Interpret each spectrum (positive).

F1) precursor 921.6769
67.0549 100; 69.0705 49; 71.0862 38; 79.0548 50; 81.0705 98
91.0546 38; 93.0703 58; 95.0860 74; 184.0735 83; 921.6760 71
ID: Fragments with one fitting formula: 95.0860 C7H11+, 93.0703 C7H9+, 91.0546 C7H7+, 81.0705 C6H9+, 79.0548 C6H7+, 71.0862 C5H11+, 69.0705 C5H9+, 67.0549 C5H7+. No formula scored well. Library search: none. RT 272 s.

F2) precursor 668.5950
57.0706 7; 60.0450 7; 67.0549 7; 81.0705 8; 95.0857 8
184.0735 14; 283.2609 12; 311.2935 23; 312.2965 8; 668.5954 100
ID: Fragments with one fitting formula: 95.0857 C7H11+, 81.0705 C6H9+, 67.0549 C5H7+, 60.0450 C2H6NO+, 57.0706 C4H9+. No formula scored well. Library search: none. RT 272 s.

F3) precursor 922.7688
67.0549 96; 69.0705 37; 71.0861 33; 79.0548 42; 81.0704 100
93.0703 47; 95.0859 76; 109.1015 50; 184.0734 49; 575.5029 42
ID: Fragments with one fitting formula: 109.1015 C8H13+, 95.0859 C7H11+, 93.0703 C7H9+, 81.0704 C6H9+, 79.0548 C6H7+, 71.0861 C5H11+, 69.0705 C5H9+, 67.0549 C5H7+. No formula scored well. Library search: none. RT 274 s.

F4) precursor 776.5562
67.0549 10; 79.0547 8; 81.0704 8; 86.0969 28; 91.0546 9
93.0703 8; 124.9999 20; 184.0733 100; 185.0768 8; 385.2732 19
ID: Best ion formula, uncertain: C45H79NO7P+. Likely class: Glycerophospholipids. RT 279 s.
Peak formulas, by exact mass: 67.0549: C5H7+; 79.0547: C6H7+; 81.0704: C6H9+; 86.0969: C5H12N+; 91.0546: C7H7+; 93.0703: C7H9+; 124.9999: C2H6O4P+; 184.0733: C5H15NO4P+

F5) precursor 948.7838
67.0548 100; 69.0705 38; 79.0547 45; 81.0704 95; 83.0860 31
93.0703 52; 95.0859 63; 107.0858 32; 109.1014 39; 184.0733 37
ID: Fragments with one fitting formula: 109.1014 C8H13+, 107.0858 C8H11+, 95.0859 C7H11+, 93.0703 C7H9+, 83.0860 C6H11+, 81.0704 C6H9+, 79.0547 C6H7+, 69.0705 C5H9+, 67.0548 C5H7+. No formula scored well. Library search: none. RT 279 s.

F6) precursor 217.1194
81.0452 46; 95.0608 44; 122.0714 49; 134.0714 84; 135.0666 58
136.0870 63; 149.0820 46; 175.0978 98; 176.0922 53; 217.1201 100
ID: Best ion formula, uncertain: C10H13N6+. RT 282 s.
Peak formulas, by exact mass: 81.0452: C4H5N2+; 95.0608: C5H7N2+; 122.0714: C6H8N3+; 134.0714: C7H8N3+; 135.0666: C6H7N4+; 136.0870: C7H10N3+; 149.0820: C7H9N4+; 175.0978: C9H11N4+; 217.1201: precursor

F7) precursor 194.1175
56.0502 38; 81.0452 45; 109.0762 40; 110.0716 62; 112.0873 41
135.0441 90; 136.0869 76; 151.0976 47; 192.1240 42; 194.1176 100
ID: The ion is C11H16NO2+. A better scan would help confirm this. RT 282 s.

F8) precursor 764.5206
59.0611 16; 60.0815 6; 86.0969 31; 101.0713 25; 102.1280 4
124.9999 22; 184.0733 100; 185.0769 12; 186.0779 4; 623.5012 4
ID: Best ion formula, uncertain: C43H75NO8P+. Likely class: Glycerophospholipids. RT 283 s.
Peak formulas, by exact mass: 60.0815: C3H10N+; 86.0969: C5H12N+; 124.9999: C2H6O4P+; 184.0733: C5H15NO4P+

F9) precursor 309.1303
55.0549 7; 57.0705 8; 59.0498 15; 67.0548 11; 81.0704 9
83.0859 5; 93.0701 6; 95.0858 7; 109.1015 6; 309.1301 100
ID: Best ion formula, uncertain: C14H22NaO6+. Another ion of the same compound would help confirm this. RT 284 s.
Peak formulas, by exact mass: 55.0549: C4H7+; 57.0705: C4H9+; 59.0498: C3H7O+; 67.0548: C5H7+; 81.0704: C6H9+; 83.0859: C6H11+; 93.0701: C7H9+; 95.0858: C7H11+; 109.1015: C8H13+; 309.1301: precursor

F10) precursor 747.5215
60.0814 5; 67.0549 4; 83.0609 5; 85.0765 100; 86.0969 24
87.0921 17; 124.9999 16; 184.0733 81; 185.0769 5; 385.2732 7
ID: Fragments with one fitting formula: 87.0921 C4H11N2+, 86.0969 C5H12N+, 85.0765 C4H9N2+, 83.0609 C4H7N2+, 60.0814 C3H10N+. No formula scored well. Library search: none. RT 285 s.

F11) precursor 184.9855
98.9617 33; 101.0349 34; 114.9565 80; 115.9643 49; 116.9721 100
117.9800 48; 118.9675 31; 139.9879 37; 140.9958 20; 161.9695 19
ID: Likely inorganic or metal-containing ion. RT 285 s.

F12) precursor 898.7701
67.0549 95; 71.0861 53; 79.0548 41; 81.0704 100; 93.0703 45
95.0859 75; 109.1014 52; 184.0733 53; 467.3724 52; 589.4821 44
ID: Fragments with one fitting formula: 109.1014 C8H13+, 95.0859 C7H11+, 93.0703 C7H9+, 81.0704 C6H9+, 79.0548 C6H7+, 71.0861 C5H11+, 67.0549 C5H7+. No formula scored well. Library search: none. RT 287 s.

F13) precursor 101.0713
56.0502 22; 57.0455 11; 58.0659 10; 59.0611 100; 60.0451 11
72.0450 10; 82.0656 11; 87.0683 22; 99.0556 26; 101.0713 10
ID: Likely formula C4H8N2O ([M+H]+, ion C4H9N2O+). RT 290 s.
Peak formulas, by exact mass: 56.0502: C3H6N+; 57.0455: C2H5N2+; 58.0659: C3H8N+; 59.0611: C2H7N2+; 60.0451: C2H6NO+; 72.0450: C3H6NO+; 101.0713: precursor

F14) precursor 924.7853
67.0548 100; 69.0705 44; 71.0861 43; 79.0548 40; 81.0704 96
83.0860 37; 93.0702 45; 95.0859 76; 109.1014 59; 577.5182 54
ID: Fragments with one fitting formula: 109.1014 C8H13+, 95.0859 C7H11+, 93.0702 C7H9+, 83.0860 C6H11+, 81.0704 C6H9+, 79.0548 C6H7+, 71.0861 C5H11+, 69.0705 C5H9+, 67.0548 C5H7+. No formula scored well. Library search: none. RT 291 s.

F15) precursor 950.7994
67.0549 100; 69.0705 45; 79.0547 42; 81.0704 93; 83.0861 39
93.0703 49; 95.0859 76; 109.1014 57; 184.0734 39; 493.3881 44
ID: Fragments with one fitting formula: 109.1014 C8H13+, 95.0859 C7H11+, 93.0703 C7H9+, 83.0861 C6H11+, 81.0704 C6H9+, 79.0547 C6H7+, 69.0705 C5H9+, 67.0549 C5H7+. No formula scored well. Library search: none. RT 294 s.

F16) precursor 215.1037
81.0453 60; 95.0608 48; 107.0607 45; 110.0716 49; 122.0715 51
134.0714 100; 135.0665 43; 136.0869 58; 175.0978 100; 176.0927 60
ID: Best ion formula, uncertain: C10H11N6+. This spectrum alone may not be enough to confirm it. RT 296 s.
Peak formulas, by exact mass: 81.0453: C4H5N2+; 95.0608: C5H7N2+; 107.0607: C6H7N2+; 110.0716: C5H8N3+; 122.0715: C6H8N3+; 134.0714: C7H8N3+; 135.0665: C6H7N4+; 175.0978: C9H11N4+; 176.0927: C8H10N5+

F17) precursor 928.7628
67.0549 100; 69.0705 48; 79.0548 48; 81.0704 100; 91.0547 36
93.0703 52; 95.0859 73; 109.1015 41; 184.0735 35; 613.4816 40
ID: Fragments with one fitting formula: 109.1015 C8H13+, 95.0859 C7H11+, 93.0703 C7H9+, 91.0547 C7H7+, 81.0704 C6H9+, 79.0548 C6H7+, 69.0705 C5H9+, 67.0549 C5H7+. No formula scored well. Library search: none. RT 299 s.

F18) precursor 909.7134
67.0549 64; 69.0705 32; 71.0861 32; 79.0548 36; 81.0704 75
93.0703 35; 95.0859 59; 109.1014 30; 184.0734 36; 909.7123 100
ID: Fragments with one fitting formula: 109.1014 C8H13+, 95.0859 C7H11+, 93.0703 C7H9+, 81.0704 C6H9+, 79.0548 C6H7+, 71.0861 C5H11+, 69.0705 C5H9+, 67.0549 C5H7+. No formula scored well. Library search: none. RT 301 s.

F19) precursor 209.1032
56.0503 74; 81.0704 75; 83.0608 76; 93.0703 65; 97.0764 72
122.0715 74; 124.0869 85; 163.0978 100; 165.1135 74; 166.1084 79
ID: The ion is C9H13N4O2+. A better scan would help confirm this. RT 305 s.
Peak formulas, by exact mass: 56.0503: C3H6N+; 81.0704: C6H9+; 83.0608: C4H7N2+; 93.0703: C7H9+; 97.0764: C5H9N2+; 122.0715: C6H8N3+; 124.0869: C6H10N3+; 163.0978: C8H11N4+; 165.1135: C8H13N4+
Ranked candidates for C9H14N4O3 [M+H-H2O]+: Carnosine, NCCC(=O)NC(Cc1cnc[nH]1)C(=O)O 0.20; not listed 0.80

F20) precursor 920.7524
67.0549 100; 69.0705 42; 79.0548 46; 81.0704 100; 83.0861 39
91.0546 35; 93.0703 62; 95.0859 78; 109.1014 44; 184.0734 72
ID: Fragments with one fitting formula: 109.1014 C8H13+, 95.0859 C7H11+, 93.0703 C7H9+, 91.0546 C7H7+, 83.0861 C6H11+, 81.0704 C6H9+, 79.0548 C6H7+, 69.0705 C5H9+, 67.0549 C5H7+. No formula scored well. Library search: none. RT 305 s.

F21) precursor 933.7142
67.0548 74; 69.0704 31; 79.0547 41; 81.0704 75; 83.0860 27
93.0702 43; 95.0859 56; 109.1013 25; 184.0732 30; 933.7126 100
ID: Fragments with one fitting formula: 109.1013 C8H13+, 95.0859 C7H11+, 93.0702 C7H9+, 83.0860 C6H11+, 81.0704 C6H9+, 79.0547 C6H7+, 69.0704 C5H9+, 67.0548 C5H7+. No formula scored well. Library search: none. RT 308 s.

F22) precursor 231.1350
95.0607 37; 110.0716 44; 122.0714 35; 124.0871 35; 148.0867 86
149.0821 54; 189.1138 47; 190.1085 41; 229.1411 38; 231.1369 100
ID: Best ion formula, uncertain: C11H15N6+. Another ion of the same compound would help confirm this. RT 311 s.
Peak formulas, by exact mass: 95.0607: C5H7N2+; 110.0716: C5H8N3+; 122.0714: C6H8N3+; 124.0871: C6H10N3+; 148.0867: C8H10N3+; 149.0821: C7H9N4+; 189.1138: C10H13N4+; 190.1085: C9H12N5+; 231.1369: precursor

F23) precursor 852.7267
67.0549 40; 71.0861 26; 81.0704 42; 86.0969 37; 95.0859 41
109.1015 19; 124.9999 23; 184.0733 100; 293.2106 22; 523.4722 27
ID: Fragments with one fitting formula: 109.1015 C8H13+, 95.0859 C7H11+, 86.0969 C5H12N+, 81.0704 C6H9+, 71.0861 C5H11+, 67.0549 C5H7+. No formula scored well. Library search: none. RT 312 s.

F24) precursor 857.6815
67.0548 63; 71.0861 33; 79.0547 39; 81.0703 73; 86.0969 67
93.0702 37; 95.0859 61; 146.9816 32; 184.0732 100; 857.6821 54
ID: Fragments with one fitting formula: 95.0859 C7H11+, 93.0702 C7H9+, 86.0969 C5H12N+, 81.0703 C6H9+, 79.0547 C6H7+, 71.0861 C5H11+, 67.0548 C5H7+. No formula scored well. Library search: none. RT 314 s.

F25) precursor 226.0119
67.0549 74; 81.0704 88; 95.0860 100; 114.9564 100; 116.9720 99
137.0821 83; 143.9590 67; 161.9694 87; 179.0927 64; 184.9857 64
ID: Likely inorganic or metal-containing ion. A better scan would help confirm this. RT 315 s.

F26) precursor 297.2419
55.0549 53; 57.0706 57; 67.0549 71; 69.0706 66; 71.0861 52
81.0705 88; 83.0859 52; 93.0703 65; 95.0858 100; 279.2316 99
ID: Tentatively the lipid FA 18:1;O2 (C18H34O4, [M+H-H2O]+). RT 316 s.
Peak formulas, by exact mass: 55.0549: C4H7+; 57.0706: C4H9+; 67.0549: C5H7+; 69.0706: C5H9+; 71.0861: C5H11+; 81.0705: C6H9+; 83.0859: C6H11+; 93.0703: C7H9+; 95.0858: C7H11+; 279.2316: C18H31O2+

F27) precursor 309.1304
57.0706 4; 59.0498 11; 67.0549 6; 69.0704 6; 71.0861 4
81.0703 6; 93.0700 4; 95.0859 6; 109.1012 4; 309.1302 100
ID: Best ion formula, uncertain: C14H22NaO6+. Another ion of the same compound would help confirm this. RT 317 s.
Peak formulas, by exact mass: 57.0706: C4H9+; 59.0498: C3H7O+; 67.0549: C5H7+; 69.0704: C5H9+; 71.0861: C5H11+; 81.0703: C6H9+; 93.0700: C7H9+; 95.0859: C7H11+; 109.1012: C8H13+; 309.1302: precursor

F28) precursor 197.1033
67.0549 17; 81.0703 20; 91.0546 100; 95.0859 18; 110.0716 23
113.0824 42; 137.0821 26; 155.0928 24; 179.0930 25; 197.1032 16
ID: Likely formula C8H12N4O2 ([M+H]+, ion C8H13N4O2+). A better scan would help confirm this. RT 320 s.
Peak formulas, by exact mass: 67.0549: C5H7+; 81.0703: C6H9+; 110.0716: C5H8N3+; 113.0824: C4H9N4+; 137.0821: C6H9N4+; 155.0928: C6H11N4O+; 179.0930: C8H11N4O+; 197.1032: precursor

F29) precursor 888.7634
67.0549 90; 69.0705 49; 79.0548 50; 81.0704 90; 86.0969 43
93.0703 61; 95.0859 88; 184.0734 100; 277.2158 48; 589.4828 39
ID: Fragments with one fitting formula: 95.0859 C7H11+, 93.0703 C7H9+, 86.0969 C5H12N+, 81.0704 C6H9+, 79.0548 C6H7+, 69.0705 C5H9+, 67.0549 C5H7+. No formula scored well. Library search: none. RT 321 s.

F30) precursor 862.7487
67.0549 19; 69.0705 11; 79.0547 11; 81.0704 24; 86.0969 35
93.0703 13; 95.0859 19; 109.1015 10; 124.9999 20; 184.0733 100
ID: Fragments with one fitting formula: 109.1015 C8H13+, 95.0859 C7H11+, 93.0703 C7H9+, 86.0969 C5H12N+, 81.0704 C6H9+, 79.0547 C6H7+, 69.0705 C5H9+, 67.0549 C5H7+. No formula scored well. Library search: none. RT 322 s.

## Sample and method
Sample origin: Mus musculus
Instrument: Q Exactive
Preparation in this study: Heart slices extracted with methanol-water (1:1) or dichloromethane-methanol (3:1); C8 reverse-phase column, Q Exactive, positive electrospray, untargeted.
Extract: methanol-water (1:1)
Material: heart slices
Latitude and longitude as deposited: 35.19 N, 97.44 W
Method: C8 column, positive mode, Q Exactive
Data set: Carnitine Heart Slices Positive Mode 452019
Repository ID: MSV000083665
